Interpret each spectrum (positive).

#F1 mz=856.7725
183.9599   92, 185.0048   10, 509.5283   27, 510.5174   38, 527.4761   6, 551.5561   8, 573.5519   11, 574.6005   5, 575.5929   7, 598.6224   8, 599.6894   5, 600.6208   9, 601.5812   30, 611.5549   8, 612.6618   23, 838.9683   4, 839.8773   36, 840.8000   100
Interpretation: Best ion formula, uncertain: C55H102NO5+. A better scan would help confirm this. Some main peaks are unassigned, so the spectrum may be mixed. RT = 4255 s

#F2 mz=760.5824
184.0002   100 C3H7NO6P+, 503.5350   2, 741.8431   2, 742.8333   5
Interpretation: Likely the lipid PC 34:1 (C42H82NO8P, [M+H]+). RT = 4256 s

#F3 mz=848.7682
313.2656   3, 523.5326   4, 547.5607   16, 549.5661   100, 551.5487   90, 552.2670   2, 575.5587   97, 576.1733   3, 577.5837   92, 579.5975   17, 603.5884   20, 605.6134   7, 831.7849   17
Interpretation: Best ion formula, uncertain: C53H102NO6+. RT = 4250 s

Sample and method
Sample origin: Homo sapiens
Acquired on: LTQ Orbitrap Velos
Preparation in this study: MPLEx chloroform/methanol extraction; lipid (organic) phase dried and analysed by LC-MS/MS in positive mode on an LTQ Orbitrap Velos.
Run details: treatment: MERS-CoV expressing RFP infection; material: Calu-3 2B4 cells; time: 12 hours; method: lipidomics, positive mode
Data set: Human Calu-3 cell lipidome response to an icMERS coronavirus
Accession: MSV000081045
